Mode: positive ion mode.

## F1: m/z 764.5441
107.0878 3
109.1004 5 C8H13+
111.1179 3
121.0999 3
135.1192 4
149.1330 2
151.1470 2
194.9995 3
219.2112 6 C16H27+
237.2250 6
247.2429 2
265.2563 7
311.2591 4 C19H35O3+
312.2608 3
339.2922 3
575.5045 100 C37H67O4+ loss of C3H12NO6P
576.5063 35
577.5110 11
Result: Tentative composition C40H79NO10P+. Class: Glycerophospholipids. Confidence 0.86. It comes off at 13.7 min.

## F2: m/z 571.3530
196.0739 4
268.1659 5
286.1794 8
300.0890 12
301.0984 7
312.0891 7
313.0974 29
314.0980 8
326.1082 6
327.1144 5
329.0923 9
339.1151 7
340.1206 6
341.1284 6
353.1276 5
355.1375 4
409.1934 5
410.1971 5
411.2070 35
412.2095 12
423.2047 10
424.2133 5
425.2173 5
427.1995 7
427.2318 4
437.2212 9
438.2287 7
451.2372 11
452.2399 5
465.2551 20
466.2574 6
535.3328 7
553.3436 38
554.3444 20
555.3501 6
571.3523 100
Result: Neutral losses: H2O to 553.3436, 2 H2O to 535.3328. No formula scored well. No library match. It comes off at 10.1 min.

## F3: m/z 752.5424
95.0866 8 C7H11+
121.1007 6 C9H13+
313.2715 5 C19H37O3+
325.2758 8
563.5033 100 C36H67O4+ loss of C3H12NO6P
564.5057 41
565.5122 11
Result: Tentative composition C39H79NO10P+. Class: Glycerophospholipids. Confidence 0.82. It comes off at 14.2 min.

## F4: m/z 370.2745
159.0683 18
160.0746 4
162.0567 8
172.0749 16 C11H10NO+ loss of C13H26O
175.0613 6
186.0921 5 C12H12NO+ loss of C12H24O
198.0927 4 C13H12NO+ loss of C11H24O
352.2616 6 C24H34NO+ loss of H2O
353.2665 3
370.2741 100 precursor
Result: Tentative composition C24H36NO2+. Class: Quinolines and derivatives. Confidence 0.73. It comes off at 9.5 min.
Ranked candidates for C24H35NO2 [M+H]+: CCCCC=CCCCCCCCCCc1cc(=O)c2ccccc2n1O (in silico), p=15% | not listed, p=85%

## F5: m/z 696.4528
97.1011 4
99.0433 6 C5H7O2+
109.1042 4
111.0448 8 C6H7O2+
127.0382 7 C6H7O3+
129.0560 13 C6H9O3+
135.1162 9 C10H15+
147.0662 18 C6H11O4+
153.0554 14 C8H9O3+
153.1272 40 C10H17O+
157.0481 5 C7H9O4+
163.0623 5
163.1479 16 C12H19+
164.0926 9 C6H14NO4+
171.0653 7 C8H11O4+
171.1372 38 C10H19O2+
181.1588 34 C12H21O+
183.0615 4
189.0760 4 C8H13O5+
189.1478 13 C10H21O3+
199.1693 31 C12H23O2+
201.0761 8 C9H13O5+
217.1788 23 C12H25O3+
231.0847 5 C10H15O6+
239.0914 12 C12H15O5+
240.0961 4
257.0989 10 C12H17O6+
258.1026 4
275.1119 19 C12H19O7+
293.1245 47 C12H21O8+
294.1256 9
369.2973 21 C22H41O4+
370.3052 6
387.3108 100 C22H43O5+
388.3123 26
Result: Tentatively CCCCCCCCCC(CC(=O)OC(CCCCCCC)CC(=O)O)OC1OC(C)C(O)C(O)C1OC1OC(C)C(O)C(O)C1O or a related isomer (C34H62O13, [M+NH4]+). Class: Fatty Acyls. Confidence 0.52. It comes off at 9.1 min.
Ranked candidates for C34H62O13 [M+NH4]+: CCCCCCCCCC(CC(=O)OC(CCCCCCC)CC(=O)O)OC1OC(C)C(O)C(O)C1OC1OC(C)C(O)C(O)C1O, p=6% | CCCCCCCCCC(CC(=O)O)OC(=O)CC(CCCCCCC)OC1OC(C)C(O)C(O)C1OC1OC(C)C(O)C(O)C1O, p=6% | not listed, p=88%

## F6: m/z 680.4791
383.1389 8 C22H24O4P+
384.1431 2
439.2034 28 C26H32O4P+
440.2056 14
495.2663 81 C30H40O4P+ loss of C12H27N
496.2682 30
497.2753 3
551.3269 40 C34H48O4P+ loss of C8H19N
552.3299 14
553.3340 3
607.3893 14 C38H56O4P+ loss of C4H11N
608.3926 7
663.4531 100 C42H64O4P+ loss of NH3
664.4564 53
665.4614 11
666.4742 2
Result: [M+NH4]+ of C42H63O4P, probably Tris(2,4-di-tert-butylphenyl)phosphate, CC(C)(C)c1ccc(OP(=O)(Oc2ccc(C(C)(C)C)cc2C(C)(C)C)Oc2ccc(C(C)(C)C)cc2C(C)(C)C)c(C(C)(C)C)c1. Class: Organic phosphoric acids and derivatives. Confidence 0.79. It comes off at 12.9 min.
Ranked candidates for C42H63O4P [M+NH4]+: Tris(2,4-di-tert-butylphenyl)phosphate, CC(C)(C)c1ccc(OP(=O)(Oc2ccc(C(C)(C)C)cc2C(C)(C)C)Oc2ccc(C(C)(C)C)cc2C(C)(C)C)c(C(C)(C)C)c1, p=79% | not listed, p=21%

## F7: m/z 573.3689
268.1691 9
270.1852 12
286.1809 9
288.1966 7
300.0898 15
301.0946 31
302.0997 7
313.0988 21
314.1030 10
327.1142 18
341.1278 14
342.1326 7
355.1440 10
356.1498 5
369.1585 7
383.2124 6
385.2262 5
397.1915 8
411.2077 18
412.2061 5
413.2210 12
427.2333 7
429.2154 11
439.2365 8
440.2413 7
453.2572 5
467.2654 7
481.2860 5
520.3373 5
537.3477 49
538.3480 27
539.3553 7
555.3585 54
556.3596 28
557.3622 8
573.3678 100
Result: Neutral losses: H2O to 555.3585, 2 H2O to 537.3477. No formula scored well. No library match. It comes off at 10.6 min.

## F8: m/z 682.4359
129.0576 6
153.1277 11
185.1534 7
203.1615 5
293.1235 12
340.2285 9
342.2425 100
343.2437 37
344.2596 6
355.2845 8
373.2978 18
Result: Formula candidates: C33H64NO13+ 0.22. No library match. It comes off at 8.7 min.

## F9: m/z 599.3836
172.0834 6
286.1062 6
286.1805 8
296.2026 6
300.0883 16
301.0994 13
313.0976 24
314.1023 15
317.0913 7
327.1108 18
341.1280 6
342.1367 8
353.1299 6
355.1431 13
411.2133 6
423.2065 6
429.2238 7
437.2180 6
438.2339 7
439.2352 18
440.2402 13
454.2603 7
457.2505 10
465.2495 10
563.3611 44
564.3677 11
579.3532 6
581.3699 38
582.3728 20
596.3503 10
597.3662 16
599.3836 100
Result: Neutral losses: H2O to 581.3699, 2 H2O to 563.3611. No formula scored well. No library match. It comes off at 10.8 min.

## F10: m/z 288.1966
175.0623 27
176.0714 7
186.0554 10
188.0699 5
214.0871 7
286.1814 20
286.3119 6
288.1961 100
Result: Ion formula C18H26NO2+; adduct and structure open. It comes off at 10.0 min.

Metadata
Sample origin: Pseudomonas aeruginosa
Acquired on: maXis
Run details: material: bacterial culture; strain: PAO1; health: cystic fibrosis lung isolate; medium: LB
Project: MicrobialIsolates CFlungs
